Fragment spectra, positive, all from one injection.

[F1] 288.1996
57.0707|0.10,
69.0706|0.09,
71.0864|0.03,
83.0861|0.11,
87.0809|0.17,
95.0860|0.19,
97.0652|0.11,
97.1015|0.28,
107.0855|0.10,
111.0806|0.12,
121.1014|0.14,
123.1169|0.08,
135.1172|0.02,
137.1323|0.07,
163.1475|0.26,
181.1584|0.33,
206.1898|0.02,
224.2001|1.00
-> Ion C15H30NO2S+, likely [M+H]+ of C15H29NO2S; structure open. Eluted at 55.3 min.
Assigned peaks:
  57.0707 = C4H9+
  69.0706 = C5H9+
  83.0861 = C6H11+
  87.0809 = C5H11O+
  95.0860 = C7H11+
  97.0652 = C6H9O+
  97.1015 = C7H13+
  107.0855 = C8H11+
  111.0806 = C7H11O+
  121.1014 = C9H13+
  123.1169 = C9H15+
  137.1323 = C10H17+
  163.1475 = C12H19+
  181.1584 = C12H21O+
  224.2001 = C14H26NO+ (loss of CH4OS)

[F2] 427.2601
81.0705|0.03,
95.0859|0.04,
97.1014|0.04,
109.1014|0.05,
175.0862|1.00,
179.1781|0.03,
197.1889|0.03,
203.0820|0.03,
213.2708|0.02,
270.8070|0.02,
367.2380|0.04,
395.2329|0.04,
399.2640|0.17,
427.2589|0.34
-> Ion formula probably C25H35N2O4+. This scan alone may not settle the call. Eluted at 55.4 min.
Assigned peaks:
  109.1014 = C8H13+
  175.0862 = C10H11N2O+
  395.2329 = C24H31N2O3+ (loss of CH4O)
  399.2640 = C24H35N2O3+ (loss of CO)
  427.2589 = C25H35N2O4+ precursor

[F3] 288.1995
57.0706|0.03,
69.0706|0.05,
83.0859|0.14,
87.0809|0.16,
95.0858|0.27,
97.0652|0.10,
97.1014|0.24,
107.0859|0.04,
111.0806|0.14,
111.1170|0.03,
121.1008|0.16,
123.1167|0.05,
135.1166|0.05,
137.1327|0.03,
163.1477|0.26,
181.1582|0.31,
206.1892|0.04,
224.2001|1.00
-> Ion C15H30NO2S+, likely [M+H]+ of C15H29NO2S; structure open. Eluted at 55.4 min.
Assigned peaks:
  69.0706 = C5H9+
  83.0859 = C6H11+
  87.0809 = C5H11O+
  95.0858 = C7H11+
  97.0652 = C6H9O+
  97.1014 = C7H13+
  111.0806 = C7H11O+
  121.1008 = C9H13+
  123.1167 = C9H15+
  135.1166 = C10H15+
  163.1477 = C12H19+
  181.1582 = C12H21O+
  224.2001 = C14H26NO+ (loss of CH4OS)

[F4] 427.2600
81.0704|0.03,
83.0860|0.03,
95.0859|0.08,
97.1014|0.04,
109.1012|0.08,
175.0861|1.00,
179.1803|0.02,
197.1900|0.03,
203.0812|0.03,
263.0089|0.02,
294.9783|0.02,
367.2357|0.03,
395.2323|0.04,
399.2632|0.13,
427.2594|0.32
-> Ion formula probably C25H35N2O4+. This scan alone may not settle the call. Eluted at 55.4 min.
Assigned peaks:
  95.0859 = C7H11+
  97.1014 = C7H13+
  109.1012 = C8H13+
  175.0861 = C10H11N2O+
  399.2632 = C24H35N2O3+ (loss of CO)
  427.2594 = C25H35N2O4+ precursor

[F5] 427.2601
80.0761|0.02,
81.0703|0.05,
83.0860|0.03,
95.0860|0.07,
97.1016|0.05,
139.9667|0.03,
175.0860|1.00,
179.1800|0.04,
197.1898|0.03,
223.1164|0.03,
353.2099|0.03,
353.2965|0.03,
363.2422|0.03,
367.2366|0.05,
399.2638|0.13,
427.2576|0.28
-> Ion formula probably C25H35N2O4+. This scan alone may not settle the call. Eluted at 55.4 min.
Ranked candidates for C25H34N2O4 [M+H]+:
  CCCCCCCCCCCC1=C(O)C(=O)C=C(Nc2ccc(NC(C)=O)cc2)C1=O, p=0.10
  something else, p=0.90
Assigned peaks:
  81.0703 = C6H9+
  95.0860 = C7H11+
  97.1016 = C7H13+
  175.0860 = C10H11N2O+
  367.2366 = C23H31N2O2+ (loss of C2H4O2)
  399.2638 = C24H35N2O3+ (loss of CO)
  427.2576 = C25H35N2O4+ precursor

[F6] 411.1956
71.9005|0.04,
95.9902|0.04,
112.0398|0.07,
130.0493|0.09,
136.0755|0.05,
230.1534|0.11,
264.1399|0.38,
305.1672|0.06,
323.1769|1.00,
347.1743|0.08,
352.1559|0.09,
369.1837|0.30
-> Ion C20H31N2O5S+, likely [M+H]+ of C20H30N2O5S; structure open. Eluted at 55.4 min.
Assigned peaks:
  95.9902 = C4H2NS+
  112.0398 = C5H6NO2+
  130.0493 = C5H8NO3+
  136.0755 = C8H10NO+
  230.1534 = C15H20NO+
  264.1399 = C15H22NOS+
  305.1672 = C17H25N2OS+
  323.1769 = C17H27N2O2S+ (loss of C3H4O3)
  352.1559 = C18H26NO4S+ (loss of C2H5NO)
  369.1837 = C18H29N2O4S+ (loss of C2H2O)

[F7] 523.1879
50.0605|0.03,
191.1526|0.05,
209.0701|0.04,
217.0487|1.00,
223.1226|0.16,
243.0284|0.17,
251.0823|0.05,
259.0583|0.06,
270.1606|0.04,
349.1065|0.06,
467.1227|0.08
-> Ion C31H27N2O6+, likely [M+H]+ of C31H26N2O6; structure open. Eluted at 55.5 min.
Assigned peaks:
  209.0701 = C13H9N2O+
  217.0487 = C12H9O4+
  223.1226 = C15H15N2+
  243.0284 = C13H7O5+
  251.0823 = C15H11N2O2+
  259.0583 = C14H11O5+
  349.1065 = C21H17O5+
  467.1227 = C27H19N2O6+ (loss of C4H8)

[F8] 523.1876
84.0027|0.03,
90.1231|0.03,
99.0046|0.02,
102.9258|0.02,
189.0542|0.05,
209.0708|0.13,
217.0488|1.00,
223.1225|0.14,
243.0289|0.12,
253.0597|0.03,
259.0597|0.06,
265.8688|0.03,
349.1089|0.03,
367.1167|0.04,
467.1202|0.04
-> Ion C31H27N2O6+, likely [M+H]+ of C31H26N2O6; structure open. Eluted at 55.6 min.
Assigned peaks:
  189.0542 = C11H9O3+
  209.0708 = C13H9N2O+
  217.0488 = C12H9O4+
  223.1225 = C15H15N2+
  243.0289 = C13H7O5+
  259.0597 = C14H11O5+

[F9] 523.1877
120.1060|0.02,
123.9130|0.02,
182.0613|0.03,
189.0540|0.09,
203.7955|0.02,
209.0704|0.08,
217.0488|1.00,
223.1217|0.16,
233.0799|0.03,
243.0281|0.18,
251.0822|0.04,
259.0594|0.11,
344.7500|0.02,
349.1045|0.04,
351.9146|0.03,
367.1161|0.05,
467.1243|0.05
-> Ion C31H27N2O6+, likely [M+H]+ of C31H26N2O6; structure open. Eluted at 55.6 min.
Assigned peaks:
  189.0540 = C11H9O3+
  209.0704 = C13H9N2O+
  217.0488 = C12H9O4+
  223.1217 = C15H15N2+
  243.0281 = C13H7O5+
  251.0822 = C15H11N2O2+
  259.0594 = C14H11O5+
  349.1045 = C21H17O5+
  367.1161 = C21H19O6+
  467.1243 = C27H19N2O6+ (loss of C4H8)

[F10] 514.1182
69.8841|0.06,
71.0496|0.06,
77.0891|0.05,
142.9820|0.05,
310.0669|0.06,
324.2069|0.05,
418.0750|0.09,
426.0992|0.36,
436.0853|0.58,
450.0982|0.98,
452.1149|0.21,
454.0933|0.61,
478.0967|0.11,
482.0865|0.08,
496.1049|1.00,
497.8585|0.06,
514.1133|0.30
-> Mass differences fit H2O to 496.1049, 2 H2O to 478.0967. Candidate ion formulas, none certain: C19H25NNaO14+ (83% of fragment height); C25H24NO9S+ (83% of fragment height). The first would be C19H25NO14 as [M+Na]+. If C19H25NNaO14+: main product ions: 496.1049 C19H23NNaO13+, 454.0933 C17H21NNaO12+, 452.1149 C18H23NNaO11+, 450.0982 C18H21NNaO11+, 426.0992 C16H21NNaO11+, 142.9820 CH3O8+, 71.0496 C4H7O+. Eluted at 55.6 min.

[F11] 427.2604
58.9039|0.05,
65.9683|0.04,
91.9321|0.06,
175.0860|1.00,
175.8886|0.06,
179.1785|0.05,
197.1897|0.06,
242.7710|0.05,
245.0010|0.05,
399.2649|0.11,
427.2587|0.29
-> Ion formula probably C25H35N2O4+. Eluted at 55.6 min.
Assigned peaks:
  175.0860 = C10H11N2O+
  179.1785 = C13H23+
  197.1897 = C13H25O+
  399.2649 = C24H35N2O3+ (loss of CO)
  427.2587 = C25H35N2O4+ precursor

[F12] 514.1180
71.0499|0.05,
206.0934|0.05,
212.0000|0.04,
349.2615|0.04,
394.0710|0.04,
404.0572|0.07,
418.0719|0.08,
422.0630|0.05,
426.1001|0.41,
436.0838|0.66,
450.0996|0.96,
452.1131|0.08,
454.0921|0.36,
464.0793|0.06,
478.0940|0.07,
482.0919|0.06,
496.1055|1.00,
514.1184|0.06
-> Mass differences fit H2O to 496.1055, CH2O2 + H2O to 450.0996. By mass alone: 71.0499 C4H7O+. Eluted at 55.7 min.

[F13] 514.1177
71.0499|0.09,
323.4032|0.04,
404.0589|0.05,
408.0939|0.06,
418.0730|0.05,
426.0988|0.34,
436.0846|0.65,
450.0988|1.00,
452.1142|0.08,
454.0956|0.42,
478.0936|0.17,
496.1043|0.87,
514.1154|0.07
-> Mass differences fit H2O to 496.1043, 2 H2O to 478.0936, C2H4O2 to 454.0956, CH2O2 + H2O to 450.0988. Candidate ion formulas, none certain: C19H25NNaO14+ (96% of fragment height); C25H24NO9S+ (92% of fragment height). The first would be C19H25NO14 as [M+Na]+. If C19H25NNaO14+: main product ions: 496.1043 C19H23NNaO13+, 452.1142 C18H23NNaO11+, 450.0988 C18H21NNaO11+, 426.0988 C16H21NNaO11+, 408.0939 C18H18NO10+, 71.0499 C4H7O+. Eluted at 55.7 min.

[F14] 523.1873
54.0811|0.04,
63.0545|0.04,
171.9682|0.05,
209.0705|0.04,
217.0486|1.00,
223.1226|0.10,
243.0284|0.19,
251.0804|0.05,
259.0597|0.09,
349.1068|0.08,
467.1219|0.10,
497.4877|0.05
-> Ion C31H27N2O6+, likely [M+H]+ of C31H26N2O6; structure open. Eluted at 55.7 min.
Assigned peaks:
  209.0705 = C13H9N2O+
  217.0486 = C12H9O4+
  223.1226 = C15H15N2+
  243.0284 = C13H7O5+
  251.0804 = C15H11N2O2+
  259.0597 = C14H11O5+
  349.1068 = C21H17O5+
  467.1219 = C27H19N2O6+ (loss of C4H8)

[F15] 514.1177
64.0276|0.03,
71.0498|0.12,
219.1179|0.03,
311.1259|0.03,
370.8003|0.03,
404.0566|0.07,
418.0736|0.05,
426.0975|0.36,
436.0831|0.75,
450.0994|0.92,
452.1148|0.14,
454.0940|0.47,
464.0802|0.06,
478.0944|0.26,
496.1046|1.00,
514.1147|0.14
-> Mass differences fit H2O to 496.1046, 2 H2O to 478.0944, C2H4O2 to 454.0940, CH2O2 + H2O to 450.0994. Candidate ion formulas, none certain: C19H25NNaO14+ (95% of fragment height); C25H24NO9S+ (92% of fragment height). The first would be C19H25NO14 as [M+Na]+. If C19H25NNaO14+: fragments: 496.1046 C19H23NNaO13+, 454.0940 C17H21NNaO12+, 452.1148 C18H23NNaO11+, 450.0994 C18H21NNaO11+, 436.0831 C17H19NNaO11+, 71.0498 C4H7O+. Eluted at 55.7 min.

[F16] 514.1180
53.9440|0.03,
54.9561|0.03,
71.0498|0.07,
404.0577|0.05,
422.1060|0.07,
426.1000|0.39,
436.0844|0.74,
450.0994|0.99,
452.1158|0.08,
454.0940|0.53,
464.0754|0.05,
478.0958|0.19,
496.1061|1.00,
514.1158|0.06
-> Mass differences fit H2O to 496.1061, 2 H2O to 478.0958, C2H4O2 to 454.0940, CH2O2 + H2O to 450.0994. Candidate ion formulas, none certain: C19H25NNaO14+ (91% of fragment height); C25H24NO9S+ (91% of fragment height). The first would be C19H25NO14 as [M+Na]+. If C19H25NNaO14+: fragments: 496.1061 C19H23NNaO13+, 454.0940 C17H21NNaO12+, 452.1158 C18H23NNaO11+, 450.0994 C18H21NNaO11+, 71.0498 C4H7O+. Eluted at 55.7 min.

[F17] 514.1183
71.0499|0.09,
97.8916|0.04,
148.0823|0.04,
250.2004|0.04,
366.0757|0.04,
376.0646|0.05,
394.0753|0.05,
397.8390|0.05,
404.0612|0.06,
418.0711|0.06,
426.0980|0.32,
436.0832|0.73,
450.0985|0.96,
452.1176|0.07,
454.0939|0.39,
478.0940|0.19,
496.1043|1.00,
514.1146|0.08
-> Mass differences fit 2 H2O to 478.0940. Candidate ion formulas, none certain: C19H25NNaO14+ (86% of fragment height). The first would be C19H25NO14 as [M+Na]+. If C19H25NNaO14+: main product ions: 496.1043 C19H23NNaO13+, 454.0939 C17H21NNaO12+, 452.1176 C18H23NNaO11+, 450.0985 C18H21NNaO11+, 436.0832 C17H19NNaO11+, 426.0980 C16H21NNaO11+, 404.0612 C18H14NO10+, 71.0499 C4H7O+. Eluted at 55.8 min.

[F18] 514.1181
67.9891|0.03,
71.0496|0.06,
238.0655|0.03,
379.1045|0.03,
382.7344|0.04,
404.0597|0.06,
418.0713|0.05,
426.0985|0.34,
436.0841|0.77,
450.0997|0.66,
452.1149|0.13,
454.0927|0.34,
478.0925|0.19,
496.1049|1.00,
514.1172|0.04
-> Mass differences fit H2O to 496.1049, CH2O2 + H2O to 450.0997. By mass alone: 71.0496 C4H7O+. Candidate ion formulas, none certain: C19H25NNaO14+ (94% of fragment height); C25H24NO9S+ (97% of fragment height). Eluted at 55.8 min.

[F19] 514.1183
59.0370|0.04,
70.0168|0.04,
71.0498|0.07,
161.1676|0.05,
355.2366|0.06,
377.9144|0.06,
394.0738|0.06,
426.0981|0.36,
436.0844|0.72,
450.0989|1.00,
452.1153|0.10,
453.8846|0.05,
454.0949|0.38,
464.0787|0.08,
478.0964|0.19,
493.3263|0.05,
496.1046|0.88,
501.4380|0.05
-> Mass differences fit H2O to 496.1046, 2 H2O to 478.0964, C2H4O2 to 454.0949. By mass alone: 71.0498 C4H7O+. Candidate ion formulas, none certain: C19H25NNaO14+ (79% of fragment height); C25H24NO9S+ (79% of fragment height). Eluted at 55.8 min.

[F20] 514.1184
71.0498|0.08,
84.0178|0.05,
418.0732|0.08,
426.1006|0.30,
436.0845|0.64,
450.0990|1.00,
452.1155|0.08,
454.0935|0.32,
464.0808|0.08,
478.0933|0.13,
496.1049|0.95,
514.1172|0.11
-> Mass differences fit H2O to 496.1049. Candidate ion formulas, none certain: C19H25NNaO14+ (100% of fragment height). The first would be C19H25NO14 as [M+Na]+. If C19H25NNaO14+: main product ions: 496.1049 C19H23NNaO13+, 454.0935 C17H21NNaO12+, 452.1155 C18H23NNaO11+, 450.0990 C18H21NNaO11+, 71.0498 C4H7O+. Eluted at 55.8 min.

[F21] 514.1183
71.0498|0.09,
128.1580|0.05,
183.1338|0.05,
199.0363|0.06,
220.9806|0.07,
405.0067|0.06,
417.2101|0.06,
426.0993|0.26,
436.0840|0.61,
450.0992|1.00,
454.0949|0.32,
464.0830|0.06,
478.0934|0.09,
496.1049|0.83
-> Mass differences fit H2O to 496.1049, C2H4O2 to 454.0949. Candidate ion formulas, none certain: C19H25NNaO14+ (80% of fragment height). The first would be C19H25NO14 as [M+Na]+. If C19H25NNaO14+: assigned ions: 496.1049 C19H23NNaO13+, 450.0992 C18H21NNaO11+, 436.0840 C17H19NNaO11+, 426.0993 C16H21NNaO11+, 199.0363 C10H8NaO3+, 71.0498 C4H7O+. Eluted at 55.9 min.

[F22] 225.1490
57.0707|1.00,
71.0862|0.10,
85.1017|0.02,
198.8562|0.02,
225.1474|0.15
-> Ion formula probably C13H21O3+. Eluted at 55.9 min.
Assigned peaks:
  57.0707 = C4H9+
  71.0862 = C5H11+
  225.1474 = C13H21O3+ precursor

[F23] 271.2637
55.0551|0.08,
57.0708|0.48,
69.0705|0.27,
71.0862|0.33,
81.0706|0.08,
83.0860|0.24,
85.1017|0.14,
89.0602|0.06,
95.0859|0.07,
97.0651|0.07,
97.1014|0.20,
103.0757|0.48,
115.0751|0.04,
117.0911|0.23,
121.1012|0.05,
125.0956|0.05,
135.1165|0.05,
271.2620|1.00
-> Ion C17H35O2+, likely [M+H]+ of C17H34O2; structure open. Eluted at 55.9 min.
Ranked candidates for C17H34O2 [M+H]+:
  Methyl hexadecanoate, CCCCCCCCCCCCCCCC(=O)OC, p=0.37
  something else, p=0.63
Assigned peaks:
  69.0705 = C5H9+
  71.0862 = C5H11+
  81.0706 = C6H9+
  83.0860 = C6H11+
  85.1017 = C6H13+
  95.0859 = C7H11+
  97.0651 = C6H9O+
  97.1014 = C7H13+
  103.0757 = C5H11O2+
  115.0751 = C6H11O2+
  117.0911 = C6H13O2+
  121.1012 = C9H13+
  125.0956 = C8H13O+
  135.1165 = C10H15+
  271.2620 = C17H35O2+ precursor

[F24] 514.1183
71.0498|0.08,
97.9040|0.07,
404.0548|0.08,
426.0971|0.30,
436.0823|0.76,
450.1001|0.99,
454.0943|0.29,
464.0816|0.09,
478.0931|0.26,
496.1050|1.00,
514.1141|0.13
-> Mass differences fit H2O to 496.1050, C2H4O2 to 454.0943, CH2O2 + H2O to 450.1001. By mass alone: 71.0498 C4H7O+. Candidate ion formulas, none certain: C19H25NNaO14+ (95% of fragment height). Eluted at 55.9 min.

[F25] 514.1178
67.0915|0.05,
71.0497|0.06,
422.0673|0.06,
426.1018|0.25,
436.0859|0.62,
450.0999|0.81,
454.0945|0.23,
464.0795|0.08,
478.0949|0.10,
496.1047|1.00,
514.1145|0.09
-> Mass differences fit H2O to 496.1047, 2 H2O to 478.0949, C2H4O2 to 454.0945, CH2O2 + H2O to 450.0999. Candidate ion formulas, none certain: C19H25NNaO14+ (95% of fragment height); C25H24NO9S+ (95% of fragment height). The first would be C19H25NO14 as [M+Na]+. If C19H25NNaO14+: assigned ions: 496.1047 C19H23NNaO13+, 454.0945 C17H21NNaO12+, 450.0999 C18H21NNaO11+, 422.0673 C16H17NNaO11+, 71.0497 C4H7O+. Eluted at 55.9 min.

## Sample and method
Organism or sample type: Streptomyces coelicolor
Mass spectrometer: Diones UltiMate 3000
Preparation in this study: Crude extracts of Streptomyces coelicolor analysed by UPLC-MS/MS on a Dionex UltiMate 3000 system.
Project: Streptomyces data August 2019
